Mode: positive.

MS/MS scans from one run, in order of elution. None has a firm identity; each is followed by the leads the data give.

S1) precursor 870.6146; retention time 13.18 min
BIG PEAKS, above 33% of base peak | 89.0598 [C4H9O2+] 307.2626 [C20H35O2+]
MID-SIZE PEAKS, 8-33% | 81.0701 [C6H9+] 95.0856 [C7H11+] 109.1012 [C8H13+] 133.0860 [C6H13O3+]
SMALL PEAKS, below 8% | 79.0543 83.0856 87.0442 [C4H7O2+] 93.0699 [C7H9+] 107.0854 121.1010 [C9H13+] 123.1167 [C9H15+] 177.1119 [C8H17O4+] 215.1276 289.2524 351.2889 [C22H39O3+] 447.3472 [C28H47O4+]
Annotation: Ion formula probably C44H88NO15+. (p = 0.51).
Chance of each structure for C44H84O15 [M+NH4]+: CCCCCC=CCC=CCCCCCCCC(=O)OCCOCCOCCOCCOCCOCCOCCOCCOCCOCCOCCOCCOCCO (in silico), p=0.14 | not listed, p=0.86

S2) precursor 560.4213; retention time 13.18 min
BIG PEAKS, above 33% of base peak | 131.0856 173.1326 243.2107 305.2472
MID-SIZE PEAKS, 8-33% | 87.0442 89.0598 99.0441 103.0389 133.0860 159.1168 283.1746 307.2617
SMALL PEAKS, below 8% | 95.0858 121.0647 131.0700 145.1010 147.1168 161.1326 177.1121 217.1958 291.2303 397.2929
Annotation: Small ions: 173.1326 C13H17+, 159.1168 C12H15+, 145.1010 C11H13+, 131.0856 C10H11+, 103.0389 C4H7O3+, 95.0858 C7H11+, 89.0598 C4H9O2+, 87.0442 C4H7O2+. Possible markers: 89.0598 (polyethylene glycol unit).

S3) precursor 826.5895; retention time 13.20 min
BIG PEAKS, above 33% of base peak | 89.0598 [C4H9O2+] 307.2627 [C20H35O2+]
MID-SIZE PEAKS, 8-33% | 81.0701 [C6H9+] 95.0856 [C7H11+] 109.1012 [C8H13+] 133.0860 [C6H13O3+]
SMALL PEAKS, below 8% | 79.0543 83.0858 87.0442 [C4H7O2+] 93.0701 107.0857 [C8H11+] 121.1014 123.1169 135.1167 137.1325 177.1124 [C8H17O4+] 184.0729 289.2523 351.2911 447.3488
Annotation: C42H84NO14+; most likely C42H80O14 as [M+NH4]+. No structure assigned. (p = 0.79).
Chance of each structure for C42H80O14 [M+NH4]+: CCCCCC=CCC=CCCCCCCCC(=O)OCCOCCOCCOCCOCCOCCOCCOCCOCCOCCOCCOCCO (in silico), p=0.18 | not listed, p=0.82

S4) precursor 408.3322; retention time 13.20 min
BIG PEAKS, above 33% of base peak | 89.0598 133.0859 195.1228 [C8H19O5+] 363.3107 [C20H43O5+ (loss of CH3NO)]
MID-SIZE PEAKS, 8-33% | 85.1013 [C6H13+] 177.1122
SMALL PEAKS, below 8% | 97.1013 107.0703 [C4H11O3+] 117.0909 151.0966 [C6H15O4+] 257.2474
Annotation: [M+NH4]+ of C21H42O6; a weak lead is 2-[2-[2-(2-dodecoxyethoxy)ethoxy]ethoxy]ethyl formate, CCCCCCCCCCCCOCCOCCOCCOCCOC=O or something close to it. Class: Carboxylic acids and derivatives. (p = 0.66).
Chance of each structure for C21H42O6 [M+NH4]+: 2-[2-[2-(2-dodecoxyethoxy)ethoxy]ethoxy]ethyl formate, CCCCCCCCCCCCOCCOCCOCCOCCOC=O, p=0.66 | not listed, p=0.34

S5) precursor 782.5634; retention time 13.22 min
BIG PEAKS, above 33% of base peak | 307.2627 [C20H35O2+]
MID-SIZE PEAKS, 8-33% | 81.0701 [C6H9+] 89.0598 [C4H9O2+] 95.0856 [C7H11+] 133.0860 [C6H13O3+]
SMALL PEAKS, below 8% | 83.0856 87.0443 93.0699 107.0856 109.1013 [C8H13+] 121.1012 123.1169 135.1169 177.1125 [C8H17O4+] 289.2525 351.2905
Annotation: C40H80NO13+; most likely C40H76O13 as [M+NH4]+. No structure assigned. (p = 0.80).
Chance of each structure for C40H76O13 [M+NH4]+: CCCCCC=CCC=CCCCCCCCC(=O)OCCOCCOCCOCCOCCOCCOCCOCCOCCOCCOCCO (in silico), p=0.20 | not listed, p=0.80

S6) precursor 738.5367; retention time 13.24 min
BIG PEAKS, above 33% of base peak | 307.2627 [C20H35O2+]
MID-SIZE PEAKS, 8-33% | 81.0701 [C6H9+] 89.0598 [C4H9O2+] 95.0856 [C7H11+] 133.0860 [C6H13O3+]
SMALL PEAKS, below 8% | 83.0857 87.0442 93.0699 107.0855 109.1013 [C8H13+] 121.1012 123.1168 137.1327 177.1124 [C8H17O4+] 351.2895
Annotation: [M+NH4]+ of C38H72O12; a weak lead is CCCCCC=CCC=CCCCCCCCC(=O)OCCOCCOCCOCCOCCOCCOCCOCCOCCOCCO or something close to it. (p = 0.66).
Chance of each structure for C38H72O12 [M+NH4]+: CCCCCC=CCC=CCCCCCCCC(=O)OCCOCCOCCOCCOCCOCCOCCOCCOCCOCCO, p=0.66 | not listed, p=0.34

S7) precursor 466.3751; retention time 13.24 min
BIG PEAKS, above 33% of base peak | 87.0442 [C4H7O2+]
MID-SIZE PEAKS, 8-33% | 89.0598 133.0860 239.1490 [C10H23O6+]
SMALL PEAKS, below 8% | 85.1013 [C6H13+] 177.1123 421.3526 [C23H49O6+ (loss of CH3NO)] 466.3776 [C24H52NO7+ (precursor)]
Annotation: C24H52NO7+; most likely C24H48O7 as [M+NH4]+. No structure assigned. (p = 0.85).
Chance of each structure for C24H48O7 [M+NH4]+: CCCCCCCCCCCCOCCOCCOCCOCCOCCOC(C)=O, p=0.30 | CCCCCCCCCCCCCCOCCOCCOCCOCCOCC(=O)O, p=0.13 | CCCCCCCCCCCCCCOC(=O)COCCOCCOCCOCCO (in silico), p=0.03 | not listed, p=0.54

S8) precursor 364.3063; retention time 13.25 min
BIG PEAKS, above 33% of base peak | 89.0598 151.0967 [C6H15O4+]
MID-SIZE PEAKS, 8-33% | 85.1014 [C6H13+] 133.0859 161.0808 [C7H13O4+] 179.0916 [C7H15O5+] 245.2667 319.2843 [C18H39O4+ (loss of CH3NO)]
SMALL PEAKS, below 8% | 83.0858 97.1011 99.1170 107.0704 [C4H11O3+] 111.1163 133.9077 244.2623 257.2474 347.2812
Annotation: [M+NH4]+ of C19H38O5; a weak lead is 2-[2-(2-dodecoxyethoxy)ethoxy]ethyl formate, CCCCCCCCCCCCOCCOCCOCCOC=O or something close to it. (p = 0.60).
Chance of each structure for C19H38O5 [M+NH4]+: 2-[2-(2-dodecoxyethoxy)ethoxy]ethyl formate, CCCCCCCCCCCCOCCOCCOCCOC=O, p=0.60 | not listed, p=0.40
